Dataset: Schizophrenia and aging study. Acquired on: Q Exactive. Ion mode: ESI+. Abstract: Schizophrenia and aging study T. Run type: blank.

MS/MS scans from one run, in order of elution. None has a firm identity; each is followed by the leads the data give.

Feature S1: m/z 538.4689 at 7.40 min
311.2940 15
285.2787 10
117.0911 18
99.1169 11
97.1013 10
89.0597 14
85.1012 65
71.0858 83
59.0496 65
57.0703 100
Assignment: Ion C29H64NO7+, likely [M+NH4]+ of C29H60O7; structure open. Class: Organooxygen compounds. (p = 0.89).
Possible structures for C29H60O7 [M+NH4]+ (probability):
- CCCCCCCCCCCCCOCC(C)OCC(C)OCC(C)OCC(C)OCCOCCO: 0.25
- CCCCCCCCCCCCCCOCC(C)OCC(C)OCC(C)OCCOCCOCCO: 0.04
- CCCCCCCCCCCCCCCOCC(C)OCC(C)OCCOCCOCCOCCO: 0.03
- other: 0.68
Annotated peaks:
- 57.0703 = C4H9+
- 59.0496 = C3H7O+
- 71.0858 = C5H11+
- 85.1012 = C6H13+
- 97.1013 = C7H13+
- 99.1169 = C7H15+
- 117.0911 = C6H13O2+
- 285.2787 = C18H37O2+

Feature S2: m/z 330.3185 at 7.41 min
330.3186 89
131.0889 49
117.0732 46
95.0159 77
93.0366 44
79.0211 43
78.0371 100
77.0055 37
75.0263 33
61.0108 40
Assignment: No annotation.

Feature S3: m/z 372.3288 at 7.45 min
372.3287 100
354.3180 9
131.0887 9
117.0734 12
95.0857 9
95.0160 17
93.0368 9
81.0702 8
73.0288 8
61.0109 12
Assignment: Neutral losses: H2O to 354.3180. Fragments with one fitting formula: 95.0857 C7H11+, 81.0702 C6H9+, 73.0288 C3H5O2+.

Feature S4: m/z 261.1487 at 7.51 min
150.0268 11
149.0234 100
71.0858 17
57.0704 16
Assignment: Tentatively MEHP, CCCCC(CC)COC(=O)c1ccccc1C(=O)O (C16H22O4, [M+H-H2O]+). Class: Benzene and substituted derivatives. (p = 0.65).
Possible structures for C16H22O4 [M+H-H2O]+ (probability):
- MEHP, CCCCC(CC)COC(=O)c1ccccc1C(=O)O: 0.65
- Octyl hydrogen phthalate, CCCCCCCCOC(=O)c1ccccc1C(=O)O: 0.09
- other: 0.26
Annotated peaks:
- 57.0704 = C4H9+
- 71.0858 = C5H11+
- 149.0234 = C8H5O3+

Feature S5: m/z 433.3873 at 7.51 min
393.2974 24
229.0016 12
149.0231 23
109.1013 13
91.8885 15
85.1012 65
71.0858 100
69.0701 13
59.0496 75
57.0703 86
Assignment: Ion C25H53O5+, likely [M+H]+ of C25H52O5; structure open. Class: Organooxygen compounds. (p = 0.83).
Possible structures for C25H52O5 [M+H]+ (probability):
- CCCCCCCCCCCCCOCC(C)OCC(C)OCC(C)OCC(C)O (in silico): 0.16
- other: 0.84
Annotated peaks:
- 57.0703 = C4H9+
- 59.0496 = C3H7O+
- 69.0701 = C5H9+
- 71.0858 = C5H11+
- 85.1012 = C6H13+
- 109.1013 = C8H13+

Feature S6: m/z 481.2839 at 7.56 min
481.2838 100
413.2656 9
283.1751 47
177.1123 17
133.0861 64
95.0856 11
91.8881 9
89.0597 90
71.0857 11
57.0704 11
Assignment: Composition C28H43NaO3P+; not identified further. Another ion of the same compound would help confirm this.

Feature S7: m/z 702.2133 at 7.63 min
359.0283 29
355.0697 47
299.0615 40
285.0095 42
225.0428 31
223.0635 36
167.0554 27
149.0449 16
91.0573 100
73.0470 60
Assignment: Reads as siloxane background ion. (p = 0.95)

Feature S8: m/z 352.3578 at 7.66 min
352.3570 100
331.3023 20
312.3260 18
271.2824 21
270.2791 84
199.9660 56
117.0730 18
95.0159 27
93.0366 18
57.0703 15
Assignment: Fragments with one fitting formula: 57.0703 C4H9+.

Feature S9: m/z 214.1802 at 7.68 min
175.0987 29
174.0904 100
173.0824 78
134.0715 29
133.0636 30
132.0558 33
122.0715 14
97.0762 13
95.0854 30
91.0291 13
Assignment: Tentative composition C12H24NO2+. This spectrum alone may not be enough to confirm it. Some main peaks are unassigned, so the spectrum may be mixed.

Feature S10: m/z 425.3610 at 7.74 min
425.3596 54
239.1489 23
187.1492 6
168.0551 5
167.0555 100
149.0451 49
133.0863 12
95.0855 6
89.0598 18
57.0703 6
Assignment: Reads as siloxane background ion. (p = 0.95)

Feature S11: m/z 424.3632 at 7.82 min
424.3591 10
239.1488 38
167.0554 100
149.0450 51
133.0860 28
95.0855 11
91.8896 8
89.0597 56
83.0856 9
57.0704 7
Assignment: Likely Laureth-5, CCCCCCCCCCCCOCCOCCOCCOCCOCCO or a close isomer (C22H46O6, [M+NH4]+). (p = 0.77).
Possible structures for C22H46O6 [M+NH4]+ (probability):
- Laureth-5, CCCCCCCCCCCCOCCOCCOCCOCCOCCO: 0.77
- other: 0.23
Annotated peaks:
- 57.0704 = C4H9+
- 83.0856 = C6H11+
- 95.0855 = C7H11+
- 149.0450 = C5H9O5+
- 167.0554 = C5H11O6+
- 239.1488 = C10H23O6+
- 424.3591 = C22H50NO6+ precursor

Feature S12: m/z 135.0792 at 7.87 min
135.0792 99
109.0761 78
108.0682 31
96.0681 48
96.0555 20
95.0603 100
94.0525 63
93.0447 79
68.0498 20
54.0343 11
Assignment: Neutral losses: HCN to 108.0682. Fragments with one fitting formula: 96.0555 C4H6N3+, 95.0603 C5H7N2+, 93.0447 C5H5N2+, 68.0498 C4H6N+.

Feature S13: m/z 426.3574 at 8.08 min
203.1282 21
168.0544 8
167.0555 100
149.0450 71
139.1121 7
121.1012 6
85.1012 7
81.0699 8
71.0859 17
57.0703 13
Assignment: Fragments with one fitting formula: 149.0450 C5H9O5+, 139.1121 C9H15O+, 85.1012 C6H13+, 81.0699 C6H9+, 71.0859 C5H11+, 57.0703 C4H9+.

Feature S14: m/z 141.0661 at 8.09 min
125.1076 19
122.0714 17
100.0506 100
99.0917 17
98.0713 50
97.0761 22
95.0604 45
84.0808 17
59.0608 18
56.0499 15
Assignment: Ion C6H9N2O2+, likely [M+H]+ of C6H8N2O2; structure open.

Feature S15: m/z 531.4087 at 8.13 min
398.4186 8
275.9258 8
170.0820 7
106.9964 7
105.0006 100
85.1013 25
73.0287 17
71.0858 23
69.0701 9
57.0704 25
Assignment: Tentative composition C30H59O5S+. (p = 0.66).
Possible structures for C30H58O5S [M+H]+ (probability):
- Didodecyl 3,3'-sulphinylbispropionate, CCCCCCCCCCCCOC(=O)CC[S+]([O-])CCC(=O)OCCCCCCCCCCCC: 0.28
- CCCCCCCCCCCCOC(=O)CCSCCC(=O)OCCCCCCCCCCCCO (in silico): 0.03
- other: 0.69
Annotated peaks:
- 57.0704 = C4H9+
- 69.0701 = C5H9+
- 71.0858 = C5H11+
- 73.0287 = C3H5O2+
- 85.1013 = C6H13+
- 105.0006 = C3H5O2S+

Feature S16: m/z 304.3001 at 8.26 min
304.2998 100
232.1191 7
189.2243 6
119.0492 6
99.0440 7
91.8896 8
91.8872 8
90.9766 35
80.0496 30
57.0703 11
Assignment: Fragments with one fitting formula: 99.0440 C5H7O2+, 80.0496 C5H6N+, 57.0703 C4H9+.

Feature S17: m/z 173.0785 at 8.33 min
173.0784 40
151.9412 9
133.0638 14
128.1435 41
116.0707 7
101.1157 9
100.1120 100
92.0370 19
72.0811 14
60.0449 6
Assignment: Fragments with one fitting formula: 116.0707 C5H10NO2+.

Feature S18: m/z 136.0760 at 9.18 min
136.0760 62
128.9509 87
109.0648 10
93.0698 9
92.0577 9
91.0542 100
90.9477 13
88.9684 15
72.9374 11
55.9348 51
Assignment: Composition C8H10NO+; not identified further.

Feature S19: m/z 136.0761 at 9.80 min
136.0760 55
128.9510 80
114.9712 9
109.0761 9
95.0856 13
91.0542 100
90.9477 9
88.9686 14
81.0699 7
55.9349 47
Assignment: Composition C8H10NO+; not identified further.
